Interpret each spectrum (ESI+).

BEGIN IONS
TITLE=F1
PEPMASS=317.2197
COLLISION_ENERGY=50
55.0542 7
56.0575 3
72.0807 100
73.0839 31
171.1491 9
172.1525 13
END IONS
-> By mass alone: 171.1491 C9H19N2O+, 72.0807 C4H10N+, 55.0542 C4H7+. No formula scored well. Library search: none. The spectrum may be mixed. Retention 3.5 min.

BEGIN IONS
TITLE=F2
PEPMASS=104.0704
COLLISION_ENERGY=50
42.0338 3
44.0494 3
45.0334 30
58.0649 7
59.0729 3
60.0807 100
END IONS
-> C4H10NO2+; most likely C4H9NO2 as [M+H]+. No structure assigned. The spectrum may be mixed. Retention 3.5 min.
Annotated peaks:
  60.0807 = C3H10N+
  58.0649 = C3H8N+
  45.0334 = C2H5O+

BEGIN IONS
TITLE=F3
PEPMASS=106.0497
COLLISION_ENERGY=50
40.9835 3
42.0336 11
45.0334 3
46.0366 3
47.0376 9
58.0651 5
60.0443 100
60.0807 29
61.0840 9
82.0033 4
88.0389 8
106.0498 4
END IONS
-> Tentatively SERINE, NC(CO)C(=O)O or a related isomer (C3H7NO3, [M+H]+). Likely class: Carboxylic acids and derivatives. Retention 3.5 min.
Annotated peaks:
  106.0498 = C3H8NO3+ (precursor)
  88.0389 = C3H6NO2+
  60.0443 = C2H6NO+
  42.0336 = C2H4N+
Chance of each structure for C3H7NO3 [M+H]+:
  SERINE, NC(CO)C(=O)O: 0.41
  none of these: 0.59

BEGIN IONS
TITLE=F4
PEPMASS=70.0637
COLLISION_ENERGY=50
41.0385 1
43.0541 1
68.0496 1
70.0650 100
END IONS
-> Tentative composition C4H8N+. Retention 3.5 min.
Annotated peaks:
  70.0650 = C4H8N+ (precursor)
  43.0541 = C3H7+
  41.0385 = C3H5+

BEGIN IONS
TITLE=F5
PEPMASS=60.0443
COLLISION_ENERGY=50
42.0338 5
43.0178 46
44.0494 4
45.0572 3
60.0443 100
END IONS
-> Ion formula C2H6NO+; adduct and structure open. Likely class: Carboximidic acids and derivatives. May be an in-source fragment. Retention 3.5 min.
Annotated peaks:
  60.0443 = C2H6NO+ (precursor)
  43.0178 = C2H3O+
  42.0338 = C2H4N+

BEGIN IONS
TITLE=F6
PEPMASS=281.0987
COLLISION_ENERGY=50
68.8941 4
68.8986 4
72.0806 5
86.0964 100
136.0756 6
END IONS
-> Ranked ion formulas (unconfirmed): C10H21N2O3S2+, score 0.17. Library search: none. Retention 3.5 min.

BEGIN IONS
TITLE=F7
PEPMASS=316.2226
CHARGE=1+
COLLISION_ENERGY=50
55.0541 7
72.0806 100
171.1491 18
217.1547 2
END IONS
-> [M+H]+ of C15H29N3O4; probably CC(C)C(N)C(=O)NC(C(=O)NC(C(=O)O)C(C)C)C(C)C or a near isomer. Likely class: Polypeptides. Retention 3.5 min.
Annotated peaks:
  171.1491 = C9H19N2O+
  72.0806 = C4H10N+
  55.0541 = C4H7+
Chance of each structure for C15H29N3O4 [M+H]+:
  CC(C)C(N)C(=O)NC(C(=O)NC(C(=O)O)C(C)C)C(C)C: 0.77
  none of these: 0.23

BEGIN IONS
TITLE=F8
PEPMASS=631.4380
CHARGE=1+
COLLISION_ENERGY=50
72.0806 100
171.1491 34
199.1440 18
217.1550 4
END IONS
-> Tentative composition C30H59N6O8+. Likely class: Polypeptides. Retention 3.5 min.
Annotated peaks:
  217.1550 = C10H21N2O3+
  199.1440 = C10H19N2O2+
  171.1491 = C9H19N2O+
  72.0806 = C4H10N+
Chance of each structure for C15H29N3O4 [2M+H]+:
  CC(C)C(N)C(=O)NC(C(=O)NC(C(=O)O)C(C)C)C(C)C: 0.30
  none of these: 0.70

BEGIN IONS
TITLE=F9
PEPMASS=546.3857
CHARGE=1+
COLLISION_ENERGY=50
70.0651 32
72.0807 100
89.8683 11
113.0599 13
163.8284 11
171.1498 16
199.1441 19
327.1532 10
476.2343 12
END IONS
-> By mass alone: 113.0599 C6H9O2+, 72.0807 C4H10N+, 70.0651 C4H8N+. Commonly read as 70.0651 (proline immonium), though other structures fit. No formula scored well. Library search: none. Retention 3.6 min.

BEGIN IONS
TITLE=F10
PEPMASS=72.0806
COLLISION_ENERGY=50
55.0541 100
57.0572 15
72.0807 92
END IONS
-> Ion formula C4H10N+; adduct and structure open. May be an in-source fragment. Retention 3.6 min.
Annotated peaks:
  72.0807 = C4H10N+ (precursor)
  55.0541 = C4H7+

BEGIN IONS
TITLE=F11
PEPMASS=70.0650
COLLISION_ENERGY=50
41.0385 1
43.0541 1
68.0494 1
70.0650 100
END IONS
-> Ion formula C4H8N+; adduct and structure open. Retention 3.6 min.
Annotated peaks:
  70.0650 = C4H8N+ (precursor)
  43.0541 = C3H7+
  41.0385 = C3H5+

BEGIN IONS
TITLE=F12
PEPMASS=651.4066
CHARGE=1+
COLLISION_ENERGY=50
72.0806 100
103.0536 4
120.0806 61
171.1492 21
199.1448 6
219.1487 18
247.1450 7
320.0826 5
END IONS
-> C32H55N6O8+; most likely C16H27N3O4 as [2M+H]+. No structure assigned. This ion alone may not settle the call. Retention 3.6 min.
Annotated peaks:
  219.1487 = C13H19N2O+
  199.1448 = C10H19N2O2+
  171.1492 = C9H19N2O+
  120.0806 = C8H10N+
  72.0806 = C4H10N+

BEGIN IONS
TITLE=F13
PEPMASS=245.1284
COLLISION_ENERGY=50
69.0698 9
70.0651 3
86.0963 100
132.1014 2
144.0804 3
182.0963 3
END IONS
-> Tentatively cyclo(L-Phe-D-Pro), O=C1NC(Cc2ccccc2)C(=O)N2CCCC12 or a related isomer (C14H16N2O2, [M+H]+). The spectrum may be mixed. Retention 3.6 min.
Annotated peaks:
  86.0963 = C5H12N+
  69.0698 = C5H9+
Chance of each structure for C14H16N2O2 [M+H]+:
  cyclo(L-Phe-D-Pro), O=C1NC(Cc2ccccc2)C(=O)N2CCCC12: 0.33
  none of these: 0.67

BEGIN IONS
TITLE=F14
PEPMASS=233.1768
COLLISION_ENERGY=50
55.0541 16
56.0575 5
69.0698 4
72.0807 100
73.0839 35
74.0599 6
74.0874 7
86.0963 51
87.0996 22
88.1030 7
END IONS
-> Tentatively ValylIsoleucine, CCC(C)C(NC(=O)C(N)C(C)C)C(=O)O or a related isomer (C11H22N2O3, [M+H]+). Likely class: Carboxylic acids and derivatives. The selected precursor is its M+2 isotope peak. The spectrum may be mixed. Retention 3.6 min.

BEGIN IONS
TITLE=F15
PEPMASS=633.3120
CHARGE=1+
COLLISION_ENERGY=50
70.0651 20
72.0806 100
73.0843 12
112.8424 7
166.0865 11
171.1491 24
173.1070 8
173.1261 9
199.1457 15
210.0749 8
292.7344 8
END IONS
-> By mass alone: 173.1070 C11H13N2+, 171.1491 C9H19N2O+, 166.0865 C9H12NO2+, 72.0806 C4H10N+, 70.0651 C4H8N+. Commonly read as 70.0651 (proline immonium), though other structures fit. No formula scored well. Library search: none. The spectrum may be mixed. Retention 3.6 min.

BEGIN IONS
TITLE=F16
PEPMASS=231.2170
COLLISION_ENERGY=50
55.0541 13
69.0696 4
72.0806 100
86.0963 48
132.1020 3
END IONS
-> By mass alone: 86.0963 C5H12N+, 72.0806 C4H10N+. Commonly read as 86.0963 (leucine or isoleucine immonium), though other structures fit. No formula scored well. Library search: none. The spectrum may be mixed. Retention 3.6 min.

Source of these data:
Instrument: Thermo Orbitrap Exploris 240
Sample: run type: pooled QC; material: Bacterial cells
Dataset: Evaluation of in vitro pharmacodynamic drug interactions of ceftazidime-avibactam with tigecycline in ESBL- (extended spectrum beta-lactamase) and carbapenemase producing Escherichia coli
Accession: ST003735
